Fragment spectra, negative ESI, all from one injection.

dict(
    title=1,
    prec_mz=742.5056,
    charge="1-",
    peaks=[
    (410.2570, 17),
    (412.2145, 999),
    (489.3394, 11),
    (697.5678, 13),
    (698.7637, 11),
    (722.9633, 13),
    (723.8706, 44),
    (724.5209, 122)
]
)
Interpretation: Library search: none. Candidate ion formulas, none certain: C47H68NO6- 0.63. Top candidate: [M-H]- of C47H69NO6. Observed at 6084 s. Energy setting: 35.

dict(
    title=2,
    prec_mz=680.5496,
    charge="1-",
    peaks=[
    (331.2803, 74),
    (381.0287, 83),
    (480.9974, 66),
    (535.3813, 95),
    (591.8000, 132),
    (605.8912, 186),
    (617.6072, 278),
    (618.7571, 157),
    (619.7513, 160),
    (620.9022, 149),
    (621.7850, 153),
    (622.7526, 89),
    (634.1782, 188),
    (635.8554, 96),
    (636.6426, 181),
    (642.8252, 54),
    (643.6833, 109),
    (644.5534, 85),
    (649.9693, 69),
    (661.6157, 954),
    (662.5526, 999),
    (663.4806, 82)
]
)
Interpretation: Likely inorganic or metal-containing ion. The spectrum may be mixed. Observed at 6087 s. Energy setting: 35.

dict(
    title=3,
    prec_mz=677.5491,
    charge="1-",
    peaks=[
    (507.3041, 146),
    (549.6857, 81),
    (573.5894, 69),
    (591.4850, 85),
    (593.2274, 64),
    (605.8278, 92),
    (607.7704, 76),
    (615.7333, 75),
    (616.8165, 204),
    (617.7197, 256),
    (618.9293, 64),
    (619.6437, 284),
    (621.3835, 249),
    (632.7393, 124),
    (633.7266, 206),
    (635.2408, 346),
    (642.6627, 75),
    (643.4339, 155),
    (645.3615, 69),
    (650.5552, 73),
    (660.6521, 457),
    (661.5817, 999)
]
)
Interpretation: Likely inorganic or metal-containing ion. Observed at 6094 s. Energy setting: 35.

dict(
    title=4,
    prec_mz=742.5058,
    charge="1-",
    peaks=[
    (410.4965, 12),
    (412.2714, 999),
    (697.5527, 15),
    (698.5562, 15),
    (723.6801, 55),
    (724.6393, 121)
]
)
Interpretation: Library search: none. Candidate ion formulas, none certain: C47H68NO6- 0.42. Observed at 6108 s. Energy setting: 35.

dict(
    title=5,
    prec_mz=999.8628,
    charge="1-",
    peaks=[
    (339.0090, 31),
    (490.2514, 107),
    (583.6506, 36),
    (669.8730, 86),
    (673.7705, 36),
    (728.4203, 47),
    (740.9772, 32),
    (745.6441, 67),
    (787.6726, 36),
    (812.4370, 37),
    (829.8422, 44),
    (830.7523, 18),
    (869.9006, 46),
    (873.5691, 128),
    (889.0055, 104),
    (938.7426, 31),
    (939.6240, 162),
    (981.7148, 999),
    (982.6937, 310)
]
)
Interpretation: Best ion formula, uncertain: C63H115O8-. This scan alone may not settle the call. Some main peaks are unassigned, so the spectrum may be mixed. Observed at 6109 s. Energy setting: 35.

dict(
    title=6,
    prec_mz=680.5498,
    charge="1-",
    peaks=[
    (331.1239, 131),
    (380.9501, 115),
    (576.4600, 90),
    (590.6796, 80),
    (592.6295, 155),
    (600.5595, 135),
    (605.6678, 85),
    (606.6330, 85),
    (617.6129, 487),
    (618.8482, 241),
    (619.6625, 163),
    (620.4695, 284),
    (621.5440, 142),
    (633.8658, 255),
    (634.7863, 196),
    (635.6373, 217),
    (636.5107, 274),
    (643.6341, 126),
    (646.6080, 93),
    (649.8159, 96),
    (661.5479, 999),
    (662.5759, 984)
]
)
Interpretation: Likely inorganic or metal-containing ion. Observed at 6115 s. Energy setting: 35.

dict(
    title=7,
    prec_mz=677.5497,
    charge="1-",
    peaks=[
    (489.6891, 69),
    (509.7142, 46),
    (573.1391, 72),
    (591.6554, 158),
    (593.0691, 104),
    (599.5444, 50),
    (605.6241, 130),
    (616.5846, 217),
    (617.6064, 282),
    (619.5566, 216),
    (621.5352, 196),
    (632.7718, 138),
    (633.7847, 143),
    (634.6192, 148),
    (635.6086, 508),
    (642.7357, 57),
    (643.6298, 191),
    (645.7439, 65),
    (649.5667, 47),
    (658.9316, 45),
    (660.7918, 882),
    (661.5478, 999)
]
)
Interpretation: Likely inorganic or metal-containing ion. Observed at 6145 s. Energy setting: 35.

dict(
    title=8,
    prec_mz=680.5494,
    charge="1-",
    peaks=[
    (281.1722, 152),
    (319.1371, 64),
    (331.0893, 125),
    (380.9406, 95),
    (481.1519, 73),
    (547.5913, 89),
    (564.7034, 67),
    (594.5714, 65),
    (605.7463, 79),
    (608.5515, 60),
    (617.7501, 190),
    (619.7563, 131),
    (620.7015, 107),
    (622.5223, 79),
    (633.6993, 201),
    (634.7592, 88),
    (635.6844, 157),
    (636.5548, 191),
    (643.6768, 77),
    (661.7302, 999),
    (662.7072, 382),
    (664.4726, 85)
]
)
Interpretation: Likely inorganic or metal-containing ion. Observed at 6173 s. Energy setting: 35.

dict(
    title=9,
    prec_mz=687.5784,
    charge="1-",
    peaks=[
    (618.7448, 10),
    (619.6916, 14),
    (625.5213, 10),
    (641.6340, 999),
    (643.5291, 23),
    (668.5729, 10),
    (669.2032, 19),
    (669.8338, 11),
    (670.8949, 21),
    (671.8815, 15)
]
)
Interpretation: Likely inorganic or metal-containing ion. Observed at 6174 s. Energy setting: 35.

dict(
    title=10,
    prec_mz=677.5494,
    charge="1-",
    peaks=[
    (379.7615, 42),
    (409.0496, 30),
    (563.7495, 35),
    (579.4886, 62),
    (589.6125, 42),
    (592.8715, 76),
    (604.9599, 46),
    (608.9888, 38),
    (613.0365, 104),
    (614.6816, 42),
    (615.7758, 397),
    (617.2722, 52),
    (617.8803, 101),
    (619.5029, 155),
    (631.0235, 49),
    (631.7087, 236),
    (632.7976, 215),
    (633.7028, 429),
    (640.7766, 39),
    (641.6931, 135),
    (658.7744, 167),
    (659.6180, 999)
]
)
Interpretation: Likely inorganic or metal-containing ion. Observed at 6177 s. Energy setting: 35.

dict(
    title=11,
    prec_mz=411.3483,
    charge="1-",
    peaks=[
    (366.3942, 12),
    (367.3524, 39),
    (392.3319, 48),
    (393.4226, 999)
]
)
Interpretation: Best ion formula, uncertain: C25H47O4-. This scan alone may not settle the call. Some main peaks are unassigned, so the spectrum may be mixed. Observed at 6183 s. Energy setting: 35.

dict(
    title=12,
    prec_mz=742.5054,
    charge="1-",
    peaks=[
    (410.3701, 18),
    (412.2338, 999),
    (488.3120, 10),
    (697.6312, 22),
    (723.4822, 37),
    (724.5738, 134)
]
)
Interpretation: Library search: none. Candidate ion formulas, none certain: C40H73NO9P- 0.16. Observed at 6185 s. Energy setting: 35.

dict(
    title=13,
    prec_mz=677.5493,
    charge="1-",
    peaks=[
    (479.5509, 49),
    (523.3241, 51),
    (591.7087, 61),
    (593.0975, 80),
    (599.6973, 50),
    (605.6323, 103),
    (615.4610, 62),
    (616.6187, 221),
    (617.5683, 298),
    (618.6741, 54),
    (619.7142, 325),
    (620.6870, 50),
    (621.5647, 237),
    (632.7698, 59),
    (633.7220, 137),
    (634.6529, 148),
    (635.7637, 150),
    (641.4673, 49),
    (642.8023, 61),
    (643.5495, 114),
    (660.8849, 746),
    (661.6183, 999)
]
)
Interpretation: Likely inorganic or metal-containing ion. Observed at 6200 s. Energy setting: 35.

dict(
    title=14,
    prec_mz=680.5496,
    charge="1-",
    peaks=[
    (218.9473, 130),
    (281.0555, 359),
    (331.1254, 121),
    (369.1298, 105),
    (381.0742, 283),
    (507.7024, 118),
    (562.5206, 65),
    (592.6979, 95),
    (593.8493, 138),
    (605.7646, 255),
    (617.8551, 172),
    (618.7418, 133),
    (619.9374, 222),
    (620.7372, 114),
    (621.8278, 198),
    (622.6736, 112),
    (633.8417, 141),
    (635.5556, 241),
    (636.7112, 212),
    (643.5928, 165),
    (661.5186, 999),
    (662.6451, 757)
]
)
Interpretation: Likely inorganic or metal-containing ion. The spectrum may be mixed. Observed at 6201 s. Energy setting: 35.

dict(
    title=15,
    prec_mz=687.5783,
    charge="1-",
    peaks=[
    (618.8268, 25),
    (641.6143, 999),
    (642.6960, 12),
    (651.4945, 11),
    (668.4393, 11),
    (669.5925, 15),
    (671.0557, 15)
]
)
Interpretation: Likely inorganic or metal-containing ion. This scan alone may not settle the call. Observed at 6206 s. Energy setting: 35.

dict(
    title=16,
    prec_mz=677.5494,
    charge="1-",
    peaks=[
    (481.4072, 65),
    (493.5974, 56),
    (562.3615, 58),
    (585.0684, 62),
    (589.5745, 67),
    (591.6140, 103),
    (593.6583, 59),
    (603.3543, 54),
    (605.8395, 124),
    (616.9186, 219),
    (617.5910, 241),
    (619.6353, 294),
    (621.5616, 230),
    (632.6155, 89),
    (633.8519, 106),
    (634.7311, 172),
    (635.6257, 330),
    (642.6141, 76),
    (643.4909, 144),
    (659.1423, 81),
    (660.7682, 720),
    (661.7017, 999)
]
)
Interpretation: Likely inorganic or metal-containing ion. Observed at 6230 s. Energy setting: 35.

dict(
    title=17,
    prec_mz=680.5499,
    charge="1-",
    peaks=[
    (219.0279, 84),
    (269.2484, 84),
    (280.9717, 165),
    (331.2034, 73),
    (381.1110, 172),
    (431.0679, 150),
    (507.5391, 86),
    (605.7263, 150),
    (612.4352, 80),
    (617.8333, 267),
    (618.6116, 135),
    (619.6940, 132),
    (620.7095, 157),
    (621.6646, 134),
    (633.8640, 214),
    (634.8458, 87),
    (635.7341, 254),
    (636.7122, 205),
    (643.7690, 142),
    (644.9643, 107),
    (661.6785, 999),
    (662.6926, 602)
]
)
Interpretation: Likely inorganic or metal-containing ion. The spectrum may be mixed. Observed at 6251 s. Energy setting: 35.

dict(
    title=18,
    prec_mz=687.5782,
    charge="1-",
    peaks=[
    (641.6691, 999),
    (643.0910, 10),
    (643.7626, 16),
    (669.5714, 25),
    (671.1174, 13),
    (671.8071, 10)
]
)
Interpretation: Likely inorganic or metal-containing ion. This scan alone may not settle the call. Observed at 6259 s. Energy setting: 35.

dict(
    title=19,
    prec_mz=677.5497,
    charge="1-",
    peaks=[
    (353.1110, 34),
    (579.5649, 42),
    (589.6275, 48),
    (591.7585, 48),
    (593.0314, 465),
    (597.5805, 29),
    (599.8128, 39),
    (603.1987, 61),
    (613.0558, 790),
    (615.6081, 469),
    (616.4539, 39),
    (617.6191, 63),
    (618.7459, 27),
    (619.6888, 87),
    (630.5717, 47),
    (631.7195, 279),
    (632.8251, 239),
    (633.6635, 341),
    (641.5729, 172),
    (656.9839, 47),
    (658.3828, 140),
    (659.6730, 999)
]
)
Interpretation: Likely inorganic or metal-containing ion. Observed at 6262 s. Energy setting: 35.

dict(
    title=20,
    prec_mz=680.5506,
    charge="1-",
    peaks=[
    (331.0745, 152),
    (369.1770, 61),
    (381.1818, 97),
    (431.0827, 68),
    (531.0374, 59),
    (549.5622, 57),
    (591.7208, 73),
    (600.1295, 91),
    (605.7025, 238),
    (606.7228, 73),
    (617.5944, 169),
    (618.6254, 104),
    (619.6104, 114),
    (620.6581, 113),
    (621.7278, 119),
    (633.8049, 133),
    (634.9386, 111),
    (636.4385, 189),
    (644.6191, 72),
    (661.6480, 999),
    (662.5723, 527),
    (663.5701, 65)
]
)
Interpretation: Likely inorganic or metal-containing ion. The spectrum may be mixed. Observed at 6281 s. Energy setting: 35.

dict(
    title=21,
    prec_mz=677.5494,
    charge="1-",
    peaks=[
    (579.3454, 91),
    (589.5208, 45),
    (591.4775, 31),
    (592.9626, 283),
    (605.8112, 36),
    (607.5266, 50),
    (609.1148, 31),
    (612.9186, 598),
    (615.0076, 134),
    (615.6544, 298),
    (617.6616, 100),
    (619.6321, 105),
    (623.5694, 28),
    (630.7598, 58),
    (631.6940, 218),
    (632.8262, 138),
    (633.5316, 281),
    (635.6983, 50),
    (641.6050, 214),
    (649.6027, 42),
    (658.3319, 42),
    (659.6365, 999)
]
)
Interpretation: Likely inorganic or metal-containing ion. Observed at 6287 s. Energy setting: 35.

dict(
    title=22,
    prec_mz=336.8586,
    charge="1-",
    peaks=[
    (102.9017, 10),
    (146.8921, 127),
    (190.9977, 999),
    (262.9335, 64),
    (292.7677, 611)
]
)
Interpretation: Likely inorganic or metal-containing ion. This scan alone may not settle the call. Observed at 6311 s. Energy setting: 35.

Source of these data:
Instrument: LTQ-FT (Thermo Fisher Scientific)
This injection: blank injection
Title: LC-MS analysis of parsley
